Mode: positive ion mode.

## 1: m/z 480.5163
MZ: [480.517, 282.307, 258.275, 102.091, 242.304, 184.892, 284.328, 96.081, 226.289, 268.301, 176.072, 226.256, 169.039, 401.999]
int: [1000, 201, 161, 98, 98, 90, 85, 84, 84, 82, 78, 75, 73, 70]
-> Tentative composition C32H66NO+. This scan alone may not settle the call. RT = 11.7 min

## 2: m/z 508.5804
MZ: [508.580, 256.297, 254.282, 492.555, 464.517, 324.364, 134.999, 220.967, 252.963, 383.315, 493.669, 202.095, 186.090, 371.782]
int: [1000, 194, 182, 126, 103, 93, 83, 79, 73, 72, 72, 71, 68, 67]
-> Tentative composition C35H74N+. RT = 13.1 min

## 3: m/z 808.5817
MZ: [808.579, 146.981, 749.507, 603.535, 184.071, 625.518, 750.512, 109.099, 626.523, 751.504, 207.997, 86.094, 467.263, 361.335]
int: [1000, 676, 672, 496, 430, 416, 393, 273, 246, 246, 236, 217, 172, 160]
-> Likely formula C44H84NO8P ([M+Na]+, ion C44H84NNaO8P+). Likely class: Glycerophospholipids. Confidence 0.74. RT = 13.0 min.
Peaks: m/z 146.981 C2H5NaO4P+ | m/z 207.997 C3H8NNaO6P+ | m/z 749.507 C41H75NaO8P+ (C3H9N lost)

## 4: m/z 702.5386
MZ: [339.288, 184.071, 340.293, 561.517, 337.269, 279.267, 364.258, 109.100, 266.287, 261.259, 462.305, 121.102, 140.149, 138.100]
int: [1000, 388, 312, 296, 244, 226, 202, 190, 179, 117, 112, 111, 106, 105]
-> Tentative composition C39H77NO7P+. Likely class: Glycerophospholipids. Confidence 0.81. RT = 13.1 min.
Peaks: m/z 109.100 C8H13+ | m/z 121.102 C9H13+ | m/z 261.259 C19H33+ | m/z 279.267 C19H35O+ | m/z 339.288 C21H39O3+ | m/z 364.258 C18H39NO4P+

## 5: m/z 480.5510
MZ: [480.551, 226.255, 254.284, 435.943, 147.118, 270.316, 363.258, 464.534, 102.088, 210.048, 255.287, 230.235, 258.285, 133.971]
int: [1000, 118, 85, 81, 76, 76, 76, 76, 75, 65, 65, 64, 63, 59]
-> Tentative composition C33H70N+. This scan alone may not settle the call. RT = 12.2 min

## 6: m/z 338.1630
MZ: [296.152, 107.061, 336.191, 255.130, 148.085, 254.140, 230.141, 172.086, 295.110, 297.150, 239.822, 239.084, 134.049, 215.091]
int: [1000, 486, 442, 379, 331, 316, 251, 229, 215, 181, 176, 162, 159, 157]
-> Mass differences fit C2H2O to 296.152. RT = 13.3 min

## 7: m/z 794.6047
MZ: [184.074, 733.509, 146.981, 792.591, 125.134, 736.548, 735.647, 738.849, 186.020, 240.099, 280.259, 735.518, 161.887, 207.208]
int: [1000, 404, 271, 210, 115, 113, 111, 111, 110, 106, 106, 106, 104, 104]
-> Likely the lipid PC O-38:5 (C46H84NO7P, [M+H]+). RT = 12.2 min

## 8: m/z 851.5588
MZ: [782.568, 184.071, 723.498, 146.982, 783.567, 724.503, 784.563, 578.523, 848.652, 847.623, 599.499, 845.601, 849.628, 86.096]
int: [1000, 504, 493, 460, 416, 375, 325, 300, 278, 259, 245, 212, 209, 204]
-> Low-mass fragments fit 86.096 C5H12N+. RT = 12.6 min

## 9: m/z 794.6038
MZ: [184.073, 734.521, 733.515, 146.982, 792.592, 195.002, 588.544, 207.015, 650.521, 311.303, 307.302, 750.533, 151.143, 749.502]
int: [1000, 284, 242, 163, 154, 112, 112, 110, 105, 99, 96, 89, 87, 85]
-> Likely the lipid PC O-38:5 (C46H84NO7P, [M+H]+). Confidence 0.74. RT = 12.5 min.
Peaks: m/z 588.544 C35H75NO3P+ | m/z 650.521 C39H73NO4P+

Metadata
Acquired on: maXis
Run type: blank
Data set: 3D WinCF Tubes
